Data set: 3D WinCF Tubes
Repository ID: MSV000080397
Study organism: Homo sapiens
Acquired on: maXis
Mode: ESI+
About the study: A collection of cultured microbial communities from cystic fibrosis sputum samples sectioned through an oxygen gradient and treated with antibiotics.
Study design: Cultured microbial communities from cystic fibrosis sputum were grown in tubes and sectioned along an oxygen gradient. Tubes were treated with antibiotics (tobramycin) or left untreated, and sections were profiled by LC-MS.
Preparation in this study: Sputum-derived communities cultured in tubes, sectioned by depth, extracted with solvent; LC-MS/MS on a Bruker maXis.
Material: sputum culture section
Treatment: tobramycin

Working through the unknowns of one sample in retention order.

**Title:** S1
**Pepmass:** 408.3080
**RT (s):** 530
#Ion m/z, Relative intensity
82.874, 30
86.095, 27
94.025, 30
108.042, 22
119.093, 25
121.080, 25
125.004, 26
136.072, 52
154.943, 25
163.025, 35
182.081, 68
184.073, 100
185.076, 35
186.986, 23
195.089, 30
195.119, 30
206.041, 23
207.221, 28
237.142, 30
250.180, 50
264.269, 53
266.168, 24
Low-mass fragments fit 86.095 C5H12N+. Tentative formulas, best first: C24H42NO4+, score 0.15. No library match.

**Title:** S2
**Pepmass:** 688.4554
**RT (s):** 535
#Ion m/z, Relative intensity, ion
104.104, 5, 
111.107, 5, 
155.177, 5, 
183.114, 4, C7H20O3P+
184.073, 100, 
184.105, 6, 
185.076, 11, 
251.237, 4, C17H31O+
279.044, 6, 
301.212, 5, 
341.310, 4, 
396.245, 5, 
505.387, 4, C31H53O5+
618.517, 4, 
626.391, 4, 
685.440, 17, 
686.436, 8, 
686.453, 6, 
686.470, 6, 
Likely the lipid PS 30:1 (C36H68NO10P, [M+H-H2O]+). Confidence 0.74.

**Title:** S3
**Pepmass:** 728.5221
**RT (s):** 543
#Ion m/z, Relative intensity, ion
86.094, 20, 
97.100, 16, C7H13+
146.981, 21, 
164.032, 18, 
184.073, 100, 
185.081, 15, C9H13O4+
320.122, 16, C13H23NO6P+
339.287, 28, C21H39O3+
471.198, 16, 
542.487, 22, 
544.500, 19, 
589.553, 32, C39H73O3+
591.565, 23, C39H75O3+
666.484, 29, C38H69NO6P+
667.485, 15, 
668.496, 26, C38H71NO6P+
669.484, 17, C38H70O7P+
685.433, 68, 
686.440, 17, 
726.417, 19, 
726.460, 24, 
728.517, 19, precursor
Likely the lipid PC 32:3 (C40H74NO8P, [M+H]+). Confidence 0.74.

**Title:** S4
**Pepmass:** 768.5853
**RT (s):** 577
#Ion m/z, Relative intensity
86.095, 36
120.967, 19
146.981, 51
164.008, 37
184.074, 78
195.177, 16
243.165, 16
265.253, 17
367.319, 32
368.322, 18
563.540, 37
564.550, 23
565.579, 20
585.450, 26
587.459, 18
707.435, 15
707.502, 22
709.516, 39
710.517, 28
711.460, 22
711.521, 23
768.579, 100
Low-mass fragments fit 86.095 C5H12N+. No formula scored well. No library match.

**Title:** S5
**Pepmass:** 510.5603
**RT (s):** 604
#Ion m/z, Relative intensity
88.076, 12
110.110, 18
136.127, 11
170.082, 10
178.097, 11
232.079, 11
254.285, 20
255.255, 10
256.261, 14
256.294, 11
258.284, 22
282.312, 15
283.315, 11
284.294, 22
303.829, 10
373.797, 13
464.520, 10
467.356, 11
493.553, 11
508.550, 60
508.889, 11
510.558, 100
Precursor loses C2H6O to 464.520. Low-mass fragments fit 88.076 C4H10NO+. No formula scored well. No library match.

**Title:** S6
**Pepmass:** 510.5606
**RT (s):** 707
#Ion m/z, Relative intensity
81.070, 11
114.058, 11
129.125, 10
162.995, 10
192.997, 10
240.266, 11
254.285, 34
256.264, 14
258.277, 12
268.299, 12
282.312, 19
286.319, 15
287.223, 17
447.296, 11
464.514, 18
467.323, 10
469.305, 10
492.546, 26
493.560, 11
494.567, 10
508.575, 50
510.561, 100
Tentative composition C34H72NO+.

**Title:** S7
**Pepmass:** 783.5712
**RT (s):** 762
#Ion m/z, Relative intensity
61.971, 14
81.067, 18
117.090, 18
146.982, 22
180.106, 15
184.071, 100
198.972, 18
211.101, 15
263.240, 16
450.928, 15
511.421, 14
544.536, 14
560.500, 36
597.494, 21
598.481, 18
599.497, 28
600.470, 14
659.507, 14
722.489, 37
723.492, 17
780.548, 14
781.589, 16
A weak lead: PC 36:4, C44H80NO8P, [M+H]+. The selected precursor is its M+1 isotope peak. Confidence 0.51.

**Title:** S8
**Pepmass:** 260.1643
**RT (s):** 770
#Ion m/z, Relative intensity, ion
93.059, 11, 
104.047, 13, 
121.077, 14, 
133.052, 19, 
134.096, 11, C9H12N+
135.067, 12, 
141.049, 13, 
146.060, 41, C9H8NO+
147.065, 29, 
148.069, 14, 
160.085, 14, 
162.104, 15, 
172.077, 16, C11H10NO+
174.080, 16, 
175.061, 100, 
188.069, 19, C11H10NO2+
189.080, 12, 
216.087, 12, 
231.117, 11, 
242.140, 13, 
245.156, 12, 
260.166, 42, precursor
[M+H]+ of C16H21NO2; a weak lead is 2-heptyl-3-hydroxy-4(1H)-Quinolone, CCCCCCCc1nc2ccccc2c(O)c1O or something close to it. Confidence 0.64.
Candidates for C16H21NO2 [M+H]+, with the chance of each: 2-heptyl-3-hydroxy-4(1H)-Quinolone, CCCCCCCc1nc2ccccc2c(O)c1O 0.43 | not listed 0.57
